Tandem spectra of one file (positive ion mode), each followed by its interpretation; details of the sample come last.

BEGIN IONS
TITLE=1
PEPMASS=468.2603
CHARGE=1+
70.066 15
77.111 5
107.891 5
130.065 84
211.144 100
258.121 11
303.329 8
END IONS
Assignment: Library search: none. No formula scored well. Small ions: 130.065 C9H8N+, 70.066 C4H8N+. Possible markers: 130.065 (indole methylene). Elutes at 91 s.

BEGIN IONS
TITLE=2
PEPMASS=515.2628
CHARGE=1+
52.906 5
140.119 5 C7H14N3+
219.066 18
219.092 11 C15H11N2+
303.340 6
515.263 100 precursor
END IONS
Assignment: [M+Na]+ of C28H36N4O4; a weak lead is O=C1C2c3cc(ccc3OC2c2ccc(O)cc2)C2CC(O)=NCCCN1CCCCNCCCN2 or something close to it. Another ion of the same compound would help confirm this. Elutes at 97 s.

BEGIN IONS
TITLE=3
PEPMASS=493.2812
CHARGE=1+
74.102 3
84.081 8 C5H10N+
98.097 16 C6H12N+
100.076 11 C5H10NO+
112.112 13 C7H14N+
113.071 5 C5H9N2O+
119.049 23 C8H7O+
120.057 17 C8H8O+•
129.139 9 C7H17N2+
155.118 40 C8H15N2O+
181.097 10 C9H13N2O2+
196.062 4
212.175 6 C11H22N3O+
214.191 11 C11H24N3O+
218.755 14
218.781 5
229.202 16 C11H25N4O+
251.071 24 C16H11O3+
253.086 5 C16H13O3+
259.059 3
265.086 64 C17H13O3+
265.116 5
267.076 7
269.081 5 C16H13O4+
293.010 5
303.319 5
308.130 3
322.144 11 C20H20NO3+
324.074 4
327.017 6
419.198 5 C25H27N2O4+
450.239 8 C26H32N3O4+
464.256 13 C27H34N3O4+
476.255 9 C28H34N3O4+
486.897 3
493.281 100 precursor
END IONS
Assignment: [M+H]+ of C28H36N4O4; a weak lead is O=C1C2c3cc(ccc3OC2c2ccc(O)cc2)C2CC(O)=NCCCN1CCCCNCCCN2 or something close to it. Class: 2-arylbenzofuran flavonoids. Elutes at 17 s.
Candidates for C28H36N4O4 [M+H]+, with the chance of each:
- O=C1C2c3cc(ccc3OC2c2ccc(O)cc2)C2CC(O)=NCCCN1CCCCNCCCN2 (18%)
- O=C1CC2NCCCNCCCCN(CCCN1)C(=O)C=Cc1ccc(O)c(c1)Oc1ccc2cc1 (12%)
- O=C1CC2NCCCNCCCCN(CCCN1)C(=O)C1c3c(cccc32)OC1c1ccc(O)cc1 (11%)
- O=C1CC2NCCCCNCCCN(CCCN1)C(=O)C1c3cc2ccc3OC1c1ccc(O)cc1 (6%)
- none of these (53%)

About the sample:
Source: Streptomyces sp.
Acquired on: Q Exactive HF
Study design: Non-targeted metabolomics of extracts from Streptomyces isolates, intended for natural product discovery in a teaching class. Extracts of several isolates are compared with a media blank and a QC mix.
Sample metadata: method: high mass range acquisition
Dataset: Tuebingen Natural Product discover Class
